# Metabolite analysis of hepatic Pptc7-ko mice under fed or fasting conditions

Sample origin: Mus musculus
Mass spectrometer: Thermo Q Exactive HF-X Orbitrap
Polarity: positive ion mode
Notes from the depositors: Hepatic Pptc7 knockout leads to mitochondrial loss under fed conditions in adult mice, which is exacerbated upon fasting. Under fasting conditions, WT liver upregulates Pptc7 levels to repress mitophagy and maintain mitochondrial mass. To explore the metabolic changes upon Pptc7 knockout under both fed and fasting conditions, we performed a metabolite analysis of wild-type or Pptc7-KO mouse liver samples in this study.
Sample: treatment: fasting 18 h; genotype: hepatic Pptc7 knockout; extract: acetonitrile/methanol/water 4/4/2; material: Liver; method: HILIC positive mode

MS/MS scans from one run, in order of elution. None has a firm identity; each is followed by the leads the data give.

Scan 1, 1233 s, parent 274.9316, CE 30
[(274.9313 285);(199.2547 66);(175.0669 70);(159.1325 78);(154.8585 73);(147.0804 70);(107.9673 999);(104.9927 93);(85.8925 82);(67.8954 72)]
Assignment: Reads as inorganic or metal-containing ion. Confidence 0.80.

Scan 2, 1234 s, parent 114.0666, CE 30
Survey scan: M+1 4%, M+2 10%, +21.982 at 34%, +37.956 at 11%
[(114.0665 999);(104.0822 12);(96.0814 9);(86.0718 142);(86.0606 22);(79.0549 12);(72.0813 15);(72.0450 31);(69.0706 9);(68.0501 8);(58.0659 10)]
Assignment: Tentatively Creatinine, CN1CC(=O)NC1=N or a related isomer (C4H7N3O, [M+H]+). Confidence 0.53.
Assigned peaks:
58.0659 = C3H8N+
72.0450 = C3H6NO+
86.0718 = C3H8N3+
114.0665 = precursor
Structure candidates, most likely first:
Creatinine, CN1CC(=O)NC1=N as [M+H]+ (37%)
Creatine, CN(CC(=O)O)C(=N)N as [M+H-H2O]+ (7%)
something else (56%)

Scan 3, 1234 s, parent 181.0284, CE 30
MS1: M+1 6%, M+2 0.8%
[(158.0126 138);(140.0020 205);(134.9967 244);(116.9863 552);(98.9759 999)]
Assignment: Probably not a sample metabolite as such: calcium adduct ion, CaC6H9N2O2+. Confidence 0.89.

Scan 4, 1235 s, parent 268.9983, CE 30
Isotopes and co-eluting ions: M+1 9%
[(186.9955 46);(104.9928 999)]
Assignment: Probably not a sample metabolite as such: salt cluster ion, C6H9O6Na4+. Confidence 0.97.

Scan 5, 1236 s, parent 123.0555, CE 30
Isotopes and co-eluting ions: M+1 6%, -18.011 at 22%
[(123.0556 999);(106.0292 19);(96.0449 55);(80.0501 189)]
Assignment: Tentatively Nicotinamide, NC(=O)c1cccnc1 (C6H6N2O, [M+H]+). Class: Pyridines and derivatives. Confidence 0.64.
Assigned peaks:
80.0501 = C5H6N+
96.0449 = C5H6NO+
106.0292 = C6H4NO+
123.0556 = precursor
Structure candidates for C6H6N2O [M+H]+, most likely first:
Nicotinamide, NC(=O)c1cccnc1 (64%)
something else (36%)

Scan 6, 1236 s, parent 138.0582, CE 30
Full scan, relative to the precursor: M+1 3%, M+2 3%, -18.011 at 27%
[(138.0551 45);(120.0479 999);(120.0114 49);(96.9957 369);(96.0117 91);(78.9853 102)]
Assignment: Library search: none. Formula: undetermined. Precursor loses H2O to 120.0479, C3H9N to 78.9853.

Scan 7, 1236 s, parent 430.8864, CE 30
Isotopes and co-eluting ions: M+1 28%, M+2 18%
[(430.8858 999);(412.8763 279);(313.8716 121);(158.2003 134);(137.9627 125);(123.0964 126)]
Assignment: Reads as inorganic or metal-containing ion. Confidence 0.65.

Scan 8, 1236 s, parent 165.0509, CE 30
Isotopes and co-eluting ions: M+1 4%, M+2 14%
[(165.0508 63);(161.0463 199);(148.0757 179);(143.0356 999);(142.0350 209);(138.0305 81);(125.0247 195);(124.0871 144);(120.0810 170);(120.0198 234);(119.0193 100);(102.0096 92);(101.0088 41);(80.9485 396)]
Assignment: Probably not a sample metabolite as such: magnesium adduct ion, MgC6H9N2O2+. This scan alone may not settle the call. Confidence 0.92.

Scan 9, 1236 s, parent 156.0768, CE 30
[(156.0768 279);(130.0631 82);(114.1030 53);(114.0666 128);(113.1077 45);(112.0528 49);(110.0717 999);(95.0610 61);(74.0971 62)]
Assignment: Likely histidine, NC(Cc1c[nH]cn1)C(=O)O (C6H9N3O2, [M+H]+). Confidence 0.89. The spectrum may be mixed.
Assigned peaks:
95.0610 = C5H7N2+
110.0717 = C5H8N3+ histidine immonium
114.0666 = C4H8N3O+
156.0768 = precursor
Structure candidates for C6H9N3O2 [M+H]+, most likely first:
histidine, NC(Cc1c[nH]cn1)C(=O)O (89%)
something else (11%)

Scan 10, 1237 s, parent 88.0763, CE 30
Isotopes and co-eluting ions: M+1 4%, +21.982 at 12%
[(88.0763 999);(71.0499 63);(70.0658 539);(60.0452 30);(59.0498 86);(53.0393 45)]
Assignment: Ion C4H10NO+, likely [M+H]+ of C4H9NO; structure open. Confidence 0.87.
Assigned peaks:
53.0393 = C4H5+
59.0498 = C3H7O+
60.0452 = C2H6NO+
70.0658 = C4H8N+
71.0499 = C4H7O+
88.0763 = precursor
Structure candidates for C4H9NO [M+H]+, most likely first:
3-aminobut-3-en-2-ol, C=C(N)C(C)O (12%)
1-aminobut-3-en-1-ol, C=CCC(N)O (4%)
2-methylazetidin-2-ol, CC1(O)CCN1 (4%)
something else (80%)

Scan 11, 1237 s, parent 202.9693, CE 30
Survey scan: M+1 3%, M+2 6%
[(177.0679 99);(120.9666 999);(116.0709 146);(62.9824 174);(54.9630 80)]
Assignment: Probably not a sample metabolite as such: salt cluster ion, C2H6O6PNa2+. Confidence 0.95.

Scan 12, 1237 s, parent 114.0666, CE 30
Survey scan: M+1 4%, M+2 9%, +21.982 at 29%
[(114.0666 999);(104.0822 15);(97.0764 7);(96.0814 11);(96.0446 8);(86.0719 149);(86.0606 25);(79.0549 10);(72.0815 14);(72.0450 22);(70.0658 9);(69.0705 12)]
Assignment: Tentatively Creatinine, CN1CC(=O)NC1=N or a related isomer (C4H7N3O, [M+H]+). Confidence 0.53.
Assigned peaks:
72.0450 = C3H6NO+
86.0719 = C3H8N3+
114.0666 = precursor
Structure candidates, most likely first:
Creatinine, CN1CC(=O)NC1=N as [M+H]+ (38%)
Creatine, CN(CC(=O)O)C(=N)N as [M+H-H2O]+ (7%)
something else (55%)

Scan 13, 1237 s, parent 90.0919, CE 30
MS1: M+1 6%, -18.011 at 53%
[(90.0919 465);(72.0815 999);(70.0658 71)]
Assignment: Ion C4H12NO+, likely [M+H]+ of C4H11NO; structure open. Confidence 0.82.
Assigned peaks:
72.0815 = C4H10N+
90.0919 = precursor
Structure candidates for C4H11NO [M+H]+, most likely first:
Dimethylethanolamine, CN(C)CCO (48%)
2-(ethylamino)ethanol, CCNCCO (4%)
something else (48%)

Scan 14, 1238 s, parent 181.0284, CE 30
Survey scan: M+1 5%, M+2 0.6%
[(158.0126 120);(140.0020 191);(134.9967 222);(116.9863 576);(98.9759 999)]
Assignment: Probably not a sample metabolite as such: calcium adduct ion, CaC6H9N2O2+. Confidence 0.89.

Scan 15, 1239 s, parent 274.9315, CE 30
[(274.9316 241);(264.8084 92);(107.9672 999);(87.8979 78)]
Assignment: Reads as inorganic or metal-containing ion. This scan alone may not settle the call. Confidence 0.78.
